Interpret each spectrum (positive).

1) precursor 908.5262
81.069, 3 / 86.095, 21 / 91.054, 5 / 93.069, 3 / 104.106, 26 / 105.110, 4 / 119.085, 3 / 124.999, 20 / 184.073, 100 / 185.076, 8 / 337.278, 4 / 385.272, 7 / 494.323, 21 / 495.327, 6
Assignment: By mass alone: 104.106 C5H14NO+, 86.095 C5H12N+. Often a marker: 104.106 (choline); isomers are possible. Elutes at 2.8 min.

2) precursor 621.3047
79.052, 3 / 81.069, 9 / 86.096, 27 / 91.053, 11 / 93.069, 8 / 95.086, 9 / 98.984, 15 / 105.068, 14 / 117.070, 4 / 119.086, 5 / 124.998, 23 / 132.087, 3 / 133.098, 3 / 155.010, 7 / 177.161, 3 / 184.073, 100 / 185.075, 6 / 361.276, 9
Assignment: By mass alone: 119.086 C9H11+, 95.086 C7H11+, 86.096 C5H12N+. Elutes at 2.9 min.

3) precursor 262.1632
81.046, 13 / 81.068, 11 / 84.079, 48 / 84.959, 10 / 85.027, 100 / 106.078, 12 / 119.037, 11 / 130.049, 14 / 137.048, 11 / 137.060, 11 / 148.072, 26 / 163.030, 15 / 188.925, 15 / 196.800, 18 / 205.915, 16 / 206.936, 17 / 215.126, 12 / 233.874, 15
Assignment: Ion formula probably C12H24NO5+. A better scan would help confirm this. Some main peaks are unassigned, so the spectrum may be mixed. Elutes at 0.8 min.

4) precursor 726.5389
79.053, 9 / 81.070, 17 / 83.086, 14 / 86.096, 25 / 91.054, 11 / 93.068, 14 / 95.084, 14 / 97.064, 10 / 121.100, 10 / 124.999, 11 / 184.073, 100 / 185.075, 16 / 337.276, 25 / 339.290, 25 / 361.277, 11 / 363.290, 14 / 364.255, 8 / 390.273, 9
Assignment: Ion formula probably C41H77NO7P+. (p = 0.58). Elutes at 8.7 min.
Fragment ions: 79.053 C6H7+ | 81.070 C6H9+ | 83.086 C6H11+ | 86.096 C5H12N+ | 91.054 C7H7+ | 93.068 C7H9+ | 95.084 C7H11+ | 97.064 C6H9O+ | 121.100 C9H13+ | 390.273 C20H41NO4P+

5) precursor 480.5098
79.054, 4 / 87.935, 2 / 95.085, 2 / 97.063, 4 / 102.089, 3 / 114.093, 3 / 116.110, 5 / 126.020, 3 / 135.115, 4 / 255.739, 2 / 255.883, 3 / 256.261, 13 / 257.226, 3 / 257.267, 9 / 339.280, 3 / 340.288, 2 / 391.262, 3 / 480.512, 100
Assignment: Ion formula C32H66NO+; adduct and structure open. A better scan would help confirm this. Elutes at 7.0 min.

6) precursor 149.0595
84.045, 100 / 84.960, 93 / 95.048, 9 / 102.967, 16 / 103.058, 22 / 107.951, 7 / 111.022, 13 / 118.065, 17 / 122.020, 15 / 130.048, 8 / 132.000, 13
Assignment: Ion formula probably C9H9O2+. Another ion of the same compound would help confirm this. Some main peaks are unassigned, so the spectrum may be mixed. Elutes at 0.7 min.

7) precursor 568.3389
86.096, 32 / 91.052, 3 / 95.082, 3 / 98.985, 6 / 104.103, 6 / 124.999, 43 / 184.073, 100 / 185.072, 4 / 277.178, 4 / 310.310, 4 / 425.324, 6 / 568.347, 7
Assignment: A weak lead: LPC 22:6, C30H50NO7P, [M+H]+. (p = 0.54). Elutes at 4.5 min.
Fragment ions: 86.096 C5H12N+ | 98.985 H4O4P+ | 277.178 C17H25O3+

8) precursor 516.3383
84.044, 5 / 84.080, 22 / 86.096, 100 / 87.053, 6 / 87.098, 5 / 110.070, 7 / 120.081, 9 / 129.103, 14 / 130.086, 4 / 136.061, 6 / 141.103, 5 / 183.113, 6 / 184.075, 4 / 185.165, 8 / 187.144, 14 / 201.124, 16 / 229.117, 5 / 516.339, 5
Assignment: By mass alone: 129.103 C6H13N2O+, 120.081 C8H10N+, 87.053 C3H7N2O+, 86.096 C5H12N+, 84.080 C5H10N+. Often a marker: 84.080 (lysine or pipecolate immonium); isomers are possible. Elutes at 2.3 min.

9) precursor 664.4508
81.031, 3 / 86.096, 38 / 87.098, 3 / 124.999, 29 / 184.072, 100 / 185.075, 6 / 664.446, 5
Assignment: Probably PC 26:1;O, C34H66NO9P, as [M+H]+. (p = 0.77). Elutes at 3.8 min.
Fragment ions: 86.096 C5H12N+ | 664.446 precursor

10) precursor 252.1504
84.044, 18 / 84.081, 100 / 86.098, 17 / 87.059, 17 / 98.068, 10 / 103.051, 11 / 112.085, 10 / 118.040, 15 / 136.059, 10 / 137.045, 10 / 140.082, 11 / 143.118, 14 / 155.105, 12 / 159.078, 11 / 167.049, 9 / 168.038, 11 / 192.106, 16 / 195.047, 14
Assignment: By mass alone: 143.118 C7H15N2O+, 84.081 C5H10N+. Often a marker: 84.081 (lysine or pipecolate immonium); isomers are possible. Elutes at 2.2 min.

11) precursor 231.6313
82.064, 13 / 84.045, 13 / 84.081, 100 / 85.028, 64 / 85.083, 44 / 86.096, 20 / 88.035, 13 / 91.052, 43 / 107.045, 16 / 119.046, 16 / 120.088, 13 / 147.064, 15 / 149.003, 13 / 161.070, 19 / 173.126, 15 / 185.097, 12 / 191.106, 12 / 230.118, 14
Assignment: Not annotated. Elutes at 2.2 min.

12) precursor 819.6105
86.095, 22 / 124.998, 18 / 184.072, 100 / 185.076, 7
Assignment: A weak lead: PC O-40:7, C48H84NO7P, [M+H]+. What was isolated is the M+1 isotope of that ion. (p = 0.61). Elutes at 5.9 min.

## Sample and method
Species: Mus musculus
Mass spectrometer: maXis
Sample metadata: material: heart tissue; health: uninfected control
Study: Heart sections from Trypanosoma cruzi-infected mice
